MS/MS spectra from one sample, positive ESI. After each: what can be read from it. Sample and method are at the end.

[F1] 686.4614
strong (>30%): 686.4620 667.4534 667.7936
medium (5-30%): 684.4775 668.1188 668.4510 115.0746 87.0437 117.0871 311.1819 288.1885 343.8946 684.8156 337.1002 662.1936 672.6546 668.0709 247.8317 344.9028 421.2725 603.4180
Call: Neutral losses: H2O to 668.4510. By mass alone: 87.0437 C4H7O2+. Formula: undetermined. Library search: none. RT = 605 s

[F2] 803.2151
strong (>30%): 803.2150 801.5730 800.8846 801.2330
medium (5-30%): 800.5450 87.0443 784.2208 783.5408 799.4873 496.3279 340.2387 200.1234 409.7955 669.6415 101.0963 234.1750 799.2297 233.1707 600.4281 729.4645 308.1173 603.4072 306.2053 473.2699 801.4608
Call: By mass alone: 101.0963 C6H13O+, 87.0443 C4H7O2+. Formula: undetermined. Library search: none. RT = 605 s

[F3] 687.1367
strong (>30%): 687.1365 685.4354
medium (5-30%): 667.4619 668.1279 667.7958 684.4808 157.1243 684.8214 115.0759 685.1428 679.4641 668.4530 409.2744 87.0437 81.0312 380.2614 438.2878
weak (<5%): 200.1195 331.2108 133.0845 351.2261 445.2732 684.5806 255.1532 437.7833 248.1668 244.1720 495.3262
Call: By mass alone: 115.0759 C6H11O2+, 87.0437 C4H7O2+. Formula: undetermined. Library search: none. RT = 607 s

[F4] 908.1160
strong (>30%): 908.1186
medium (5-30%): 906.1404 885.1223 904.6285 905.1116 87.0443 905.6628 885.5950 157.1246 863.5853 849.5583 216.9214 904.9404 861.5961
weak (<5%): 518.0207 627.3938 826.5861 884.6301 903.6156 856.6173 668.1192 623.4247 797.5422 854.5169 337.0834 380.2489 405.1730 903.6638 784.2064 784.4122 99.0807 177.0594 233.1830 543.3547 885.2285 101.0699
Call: By mass alone: 99.0807 C6H11O+, 87.0443 C4H7O2+. Formula: undetermined. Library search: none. RT = 611 s

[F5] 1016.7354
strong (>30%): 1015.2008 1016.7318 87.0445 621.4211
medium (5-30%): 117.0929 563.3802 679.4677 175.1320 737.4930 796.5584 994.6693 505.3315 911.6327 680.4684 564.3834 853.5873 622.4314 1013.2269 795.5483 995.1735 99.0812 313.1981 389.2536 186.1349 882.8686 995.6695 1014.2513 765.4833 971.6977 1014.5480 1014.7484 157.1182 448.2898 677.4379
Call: By mass alone: 99.0812 C6H11O+, 87.0445 C4H7O2+. Formula: undetermined. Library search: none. RT = 612 s

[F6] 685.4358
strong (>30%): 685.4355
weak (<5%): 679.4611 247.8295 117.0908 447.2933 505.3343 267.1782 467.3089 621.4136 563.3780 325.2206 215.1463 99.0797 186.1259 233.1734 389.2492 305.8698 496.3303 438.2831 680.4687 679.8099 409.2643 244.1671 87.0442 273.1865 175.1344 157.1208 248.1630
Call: Ion formula probably C42H63NaO4P+. Another ion of the same compound would help confirm this. RT = 616 s

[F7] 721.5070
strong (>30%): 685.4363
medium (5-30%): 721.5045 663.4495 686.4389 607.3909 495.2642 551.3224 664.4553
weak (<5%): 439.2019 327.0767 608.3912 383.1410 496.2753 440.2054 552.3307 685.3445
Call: Ion formula probably C44H70N2O4P+. Another ion of the same compound would help confirm this. Some main peaks are unassigned, so the spectrum may be mixed. RT = 617 s

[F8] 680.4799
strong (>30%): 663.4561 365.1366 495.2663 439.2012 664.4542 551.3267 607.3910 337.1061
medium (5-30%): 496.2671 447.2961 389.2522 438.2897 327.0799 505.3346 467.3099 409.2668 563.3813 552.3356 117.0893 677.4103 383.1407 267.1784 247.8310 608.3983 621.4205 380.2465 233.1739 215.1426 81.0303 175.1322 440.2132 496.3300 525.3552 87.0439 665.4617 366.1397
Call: Ion formula probably C42H67NO4P+. A better scan would help confirm this. RT = 617 s

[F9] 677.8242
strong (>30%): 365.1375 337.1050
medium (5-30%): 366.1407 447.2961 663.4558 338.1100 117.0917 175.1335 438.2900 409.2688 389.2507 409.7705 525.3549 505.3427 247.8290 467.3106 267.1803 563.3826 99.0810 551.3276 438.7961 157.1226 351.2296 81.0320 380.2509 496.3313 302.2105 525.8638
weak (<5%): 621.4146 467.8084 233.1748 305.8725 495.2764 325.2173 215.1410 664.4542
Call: By mass alone: 157.1226 C9H17O2+, 117.0917 C6H13O2+, 99.0810 C6H11O+. Formula: undetermined. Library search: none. RT = 620 s

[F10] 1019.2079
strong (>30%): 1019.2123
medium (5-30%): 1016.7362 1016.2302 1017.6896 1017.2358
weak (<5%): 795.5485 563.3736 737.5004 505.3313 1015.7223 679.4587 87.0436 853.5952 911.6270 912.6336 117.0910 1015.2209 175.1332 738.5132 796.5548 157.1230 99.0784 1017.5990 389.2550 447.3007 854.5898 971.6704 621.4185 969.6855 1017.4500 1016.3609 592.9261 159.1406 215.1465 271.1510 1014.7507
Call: By mass alone: 157.1230 C9H17O2+, 117.0910 C6H13O2+, 87.0436 C4H7O2+. Formula: undetermined. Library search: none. RT = 622 s

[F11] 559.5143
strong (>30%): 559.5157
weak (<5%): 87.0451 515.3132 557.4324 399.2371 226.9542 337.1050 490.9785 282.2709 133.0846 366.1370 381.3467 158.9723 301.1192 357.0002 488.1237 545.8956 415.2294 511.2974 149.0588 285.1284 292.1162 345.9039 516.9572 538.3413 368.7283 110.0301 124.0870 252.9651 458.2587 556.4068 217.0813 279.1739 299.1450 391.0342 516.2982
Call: Ion formula C34H68N2NaO2+; adduct and structure open. Another ion of the same compound would help confirm this. RT = 624 s

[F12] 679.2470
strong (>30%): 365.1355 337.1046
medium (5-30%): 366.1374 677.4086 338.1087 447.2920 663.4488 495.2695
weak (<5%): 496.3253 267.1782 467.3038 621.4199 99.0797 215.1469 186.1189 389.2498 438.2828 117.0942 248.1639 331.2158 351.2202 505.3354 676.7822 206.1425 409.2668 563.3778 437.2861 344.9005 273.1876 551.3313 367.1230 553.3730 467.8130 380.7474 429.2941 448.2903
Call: Ion formula probably C35H35N8O5S+. A better scan would help confirm this. RT = 625 s.
Possible structures for C35H34N8O5S [M+H]+ (probability): 13% [C-]#[N+]C(=Cc1cc2c(s1)-c1ccc(N(C)CCOC(=O)NCc3ccc(COc4nc(N)nc5nc[nH]c45)cc3)cc1C2(C)C)C(=O)OC; 8% COC(=O)C(C#N)=Cc1cc2c(s1)-c1ccc(N(C)CCOC(=O)NCc3ccc(COc4nc(N)nc5nc[nH]c45)cc3)cc1C2(C)C; 79% not listed

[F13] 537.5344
strong (>30%): 282.2791 [C18H36NO+] 537.5316 [C34H69N2O2+ precursor]
medium (5-30%): 283.2813 281.2940 [C18H37N2+] 299.3029
weak (<5%): 337.1046 300.3056 491.2475 327.3524 467.3086 273.1698 467.1364
Call: Tentatively N-[2-(hexadecanoylamino)ethyl]hexadecanamide, CCCCCCCCCCCCCCCC(=O)NCCNC(=O)CCCCCCCCCCCCCCC or a related isomer (C34H68N2O2, [M+H]+). A better scan would help confirm this. RT = 625 s.
Possible structures for C34H68N2O2 [M+H]+ (probability): 70% N-[2-(hexadecanoylamino)ethyl]hexadecanamide, CCCCCCCCCCCCCCCC(=O)NCCNC(=O)CCCCCCCCCCCCCCC; 30% not listed

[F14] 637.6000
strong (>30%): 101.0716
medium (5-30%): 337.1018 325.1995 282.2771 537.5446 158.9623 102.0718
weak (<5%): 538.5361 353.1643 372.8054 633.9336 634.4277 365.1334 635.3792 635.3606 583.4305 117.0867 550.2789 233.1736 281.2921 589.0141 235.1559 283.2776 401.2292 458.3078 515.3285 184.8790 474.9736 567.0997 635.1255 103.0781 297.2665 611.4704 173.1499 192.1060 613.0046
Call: Reads as inorganic or metal-containing ion. A better scan would help confirm this. RT = 628 s

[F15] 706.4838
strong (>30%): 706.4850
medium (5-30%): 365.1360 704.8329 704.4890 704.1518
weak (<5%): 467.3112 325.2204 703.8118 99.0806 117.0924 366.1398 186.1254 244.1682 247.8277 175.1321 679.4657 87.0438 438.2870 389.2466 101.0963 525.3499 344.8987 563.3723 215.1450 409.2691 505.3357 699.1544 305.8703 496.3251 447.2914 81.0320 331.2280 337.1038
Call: By mass alone: 101.0963 C6H13O+, 99.0806 C6H11O+, 87.0438 C4H7O2+. Formula: undetermined. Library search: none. RT = 629 s

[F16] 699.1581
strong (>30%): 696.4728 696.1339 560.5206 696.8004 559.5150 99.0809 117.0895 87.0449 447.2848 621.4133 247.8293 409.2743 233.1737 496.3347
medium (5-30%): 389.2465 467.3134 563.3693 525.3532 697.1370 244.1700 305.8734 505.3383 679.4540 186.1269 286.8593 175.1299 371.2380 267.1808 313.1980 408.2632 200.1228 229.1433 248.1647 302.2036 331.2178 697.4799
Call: By mass alone: 99.0809 C6H11O+, 87.0449 C4H7O2+. Formula: undetermined. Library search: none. RT = 629 s

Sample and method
Organism or sample type: Homo sapiens
Acquired on: maXis
Material: feces
Study: Danone fermentation study
